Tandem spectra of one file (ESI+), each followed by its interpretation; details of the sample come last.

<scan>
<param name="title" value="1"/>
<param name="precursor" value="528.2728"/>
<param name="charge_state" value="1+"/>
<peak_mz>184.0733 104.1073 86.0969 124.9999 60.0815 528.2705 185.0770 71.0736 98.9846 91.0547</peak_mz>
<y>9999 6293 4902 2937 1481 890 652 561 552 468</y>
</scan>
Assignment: Small ions: 104.1073 C5H14NO+, 86.0969 C5H12N+, 60.0815 C3H10N+. No confident formula. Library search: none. Observed at 152 s.

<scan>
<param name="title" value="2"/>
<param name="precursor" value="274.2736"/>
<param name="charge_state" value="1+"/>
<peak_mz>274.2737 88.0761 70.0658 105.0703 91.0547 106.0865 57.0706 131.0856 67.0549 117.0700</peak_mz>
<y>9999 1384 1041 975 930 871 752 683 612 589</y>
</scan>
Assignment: Ion formula C16H36NO2+; adduct and structure open. Observed at 158 s.

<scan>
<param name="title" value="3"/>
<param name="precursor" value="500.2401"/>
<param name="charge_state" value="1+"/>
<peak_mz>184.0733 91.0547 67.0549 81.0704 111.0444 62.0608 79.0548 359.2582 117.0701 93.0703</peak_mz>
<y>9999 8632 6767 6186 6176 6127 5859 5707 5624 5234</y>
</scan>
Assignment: Small ions: 117.0701 C9H9+, 111.0444 C6H7O2+, 93.0703 C7H9+, 91.0547 C7H7+, 81.0704 C6H9+, 79.0548 C6H7+, 67.0549 C5H7+, 62.0608 C2H8NO+. Tentative formulas, best first: C24H39NO8P+ 0.40. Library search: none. Observed at 161 s.

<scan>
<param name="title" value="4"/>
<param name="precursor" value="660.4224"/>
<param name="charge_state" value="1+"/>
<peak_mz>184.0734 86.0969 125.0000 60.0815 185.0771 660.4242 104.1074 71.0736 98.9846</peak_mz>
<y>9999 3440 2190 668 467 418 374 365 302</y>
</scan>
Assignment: Tentatively the lipid PC 26:2;O2 (C34H64NO10P, [M+H-H2O]+). (p = 0.51). Observed at 180 s.
Fragment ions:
660.4242: precursor
184.0734: C5H15NO4P+
125.0000: C2H6O4P+
86.0969: C5H12N+
60.0815: C3H10N+

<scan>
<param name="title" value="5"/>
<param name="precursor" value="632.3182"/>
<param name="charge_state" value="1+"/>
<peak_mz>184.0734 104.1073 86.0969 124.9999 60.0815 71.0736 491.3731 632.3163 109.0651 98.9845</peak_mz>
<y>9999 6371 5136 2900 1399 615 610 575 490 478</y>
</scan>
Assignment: Small ions: 104.1073 C5H14NO+, 86.0969 C5H12N+, 60.0815 C3H10N+. No confident formula. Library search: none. Observed at 191 s.

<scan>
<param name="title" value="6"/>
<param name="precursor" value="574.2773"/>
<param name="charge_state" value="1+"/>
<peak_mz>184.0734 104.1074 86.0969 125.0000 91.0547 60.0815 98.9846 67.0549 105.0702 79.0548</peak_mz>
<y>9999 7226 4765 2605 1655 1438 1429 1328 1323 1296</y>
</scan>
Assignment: Small ions: 105.0702 C8H9+, 104.1074 C5H14NO+, 91.0547 C7H7+, 86.0969 C5H12N+, 79.0548 C6H7+, 67.0549 C5H7+, 60.0815 C3H10N+. Tentative formulas, best first: C32H41NNaO7+ 0.16. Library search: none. Observed at 192 s.

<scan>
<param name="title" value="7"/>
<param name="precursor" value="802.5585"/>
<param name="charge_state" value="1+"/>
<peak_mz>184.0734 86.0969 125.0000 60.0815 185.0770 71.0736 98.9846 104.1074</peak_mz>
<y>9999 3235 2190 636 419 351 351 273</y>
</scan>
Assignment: Small ions: 86.0969 C5H12N+, 60.0815 C3H10N+. No confident formula. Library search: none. Observed at 198 s.

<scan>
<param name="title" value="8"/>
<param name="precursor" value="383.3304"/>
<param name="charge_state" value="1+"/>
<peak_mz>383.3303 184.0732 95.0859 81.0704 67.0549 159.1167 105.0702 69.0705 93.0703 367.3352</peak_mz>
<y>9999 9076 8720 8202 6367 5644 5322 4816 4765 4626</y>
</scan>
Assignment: Small ions: 159.1167 C12H15+, 105.0702 C8H9+, 95.0859 C7H11+, 93.0703 C7H9+, 81.0704 C6H9+, 69.0705 C5H9+, 67.0549 C5H7+. No confident formula. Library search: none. Observed at 202 s.

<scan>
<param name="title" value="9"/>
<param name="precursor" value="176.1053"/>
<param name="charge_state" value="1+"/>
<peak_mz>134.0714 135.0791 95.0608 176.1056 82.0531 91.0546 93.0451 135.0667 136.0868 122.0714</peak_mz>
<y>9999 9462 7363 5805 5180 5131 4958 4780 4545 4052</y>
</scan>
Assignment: Small ions: 136.0868 C7H10N3+, 134.0714 C7H8N3+, 122.0714 C6H8N3+. No confident formula. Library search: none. Observed at 221 s.

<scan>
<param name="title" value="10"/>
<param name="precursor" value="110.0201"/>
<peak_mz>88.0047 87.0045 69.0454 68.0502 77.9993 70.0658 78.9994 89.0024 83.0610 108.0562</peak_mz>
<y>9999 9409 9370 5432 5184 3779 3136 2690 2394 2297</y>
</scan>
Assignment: Probably not a sample metabolite as such: magnesium adduct ion, MgC2H4N3O+. This scan alone may not settle the call. (p = 0.89). Observed at 223 s.

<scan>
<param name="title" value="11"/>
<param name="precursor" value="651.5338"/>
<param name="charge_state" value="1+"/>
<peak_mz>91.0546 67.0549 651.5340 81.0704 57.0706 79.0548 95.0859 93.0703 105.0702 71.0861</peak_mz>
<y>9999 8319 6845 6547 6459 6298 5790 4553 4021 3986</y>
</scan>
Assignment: Ion formula probably C43H71O4+. Observed at 226 s.
Fragment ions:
651.5340: precursor
105.0702: C8H9+
95.0859: C7H11+
93.0703: C7H9+
91.0546: C7H7+
81.0704: C6H9+
79.0548: C6H7+
71.0861: C5H11+
67.0549: C5H7+
57.0706: C4H9+

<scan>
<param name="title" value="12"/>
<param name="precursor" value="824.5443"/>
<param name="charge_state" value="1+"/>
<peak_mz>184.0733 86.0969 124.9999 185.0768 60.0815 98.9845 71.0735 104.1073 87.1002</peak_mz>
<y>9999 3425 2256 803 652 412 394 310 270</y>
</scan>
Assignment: Ion formula probably C45H79NO10P+. Observed at 232 s.
Fragment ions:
184.0733: C5H15NO4P+
124.9999: C2H6O4P+
98.9845: H4O4P+
86.0969: C5H12N+
60.0815: C3H10N+

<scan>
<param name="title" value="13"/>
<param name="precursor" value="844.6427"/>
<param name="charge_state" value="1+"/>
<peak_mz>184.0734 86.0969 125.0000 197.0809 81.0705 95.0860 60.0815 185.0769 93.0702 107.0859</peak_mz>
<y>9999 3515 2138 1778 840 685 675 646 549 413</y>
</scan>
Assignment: Small ions: 95.0860 C7H11+, 93.0702 C7H9+, 86.0969 C5H12N+, 81.0705 C6H9+, 60.0815 C3H10N+. No confident formula. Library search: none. Observed at 262 s.

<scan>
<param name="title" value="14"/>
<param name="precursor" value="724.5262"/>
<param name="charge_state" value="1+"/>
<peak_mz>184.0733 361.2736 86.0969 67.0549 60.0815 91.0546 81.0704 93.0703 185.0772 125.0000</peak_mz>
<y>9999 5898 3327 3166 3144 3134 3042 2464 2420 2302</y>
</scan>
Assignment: Ion formula probably C41H75NO7P+. Observed at 279 s.
Fragment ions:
361.2736: C23H37O3+
184.0733: C5H15NO4P+
125.0000: C2H6O4P+
93.0703: C7H9+
91.0546: C7H7+
86.0969: C5H12N+
81.0704: C6H9+
67.0549: C5H7+
60.0815: C3H10N+

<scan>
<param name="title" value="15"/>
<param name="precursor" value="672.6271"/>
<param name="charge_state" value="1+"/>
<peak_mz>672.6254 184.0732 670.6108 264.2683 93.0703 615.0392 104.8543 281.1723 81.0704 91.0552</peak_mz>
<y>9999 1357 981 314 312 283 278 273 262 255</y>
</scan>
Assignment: Small ions: 93.0703 C7H9+, 91.0552 C7H7+, 81.0704 C6H9+. No confident formula. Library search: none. Observed at 310 s.

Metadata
Organism or sample type: Mus musculus
Mass spectrometer: Q Exactive
Study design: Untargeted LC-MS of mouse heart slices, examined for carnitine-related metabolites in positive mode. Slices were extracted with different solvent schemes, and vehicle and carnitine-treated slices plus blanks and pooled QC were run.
Latitude and longitude as deposited: 35.19 N, 97.44 W
Method: C8 column, positive mode, Q Exactive
Material: heart slices
Extract: methanol-water (1:1)
Dataset: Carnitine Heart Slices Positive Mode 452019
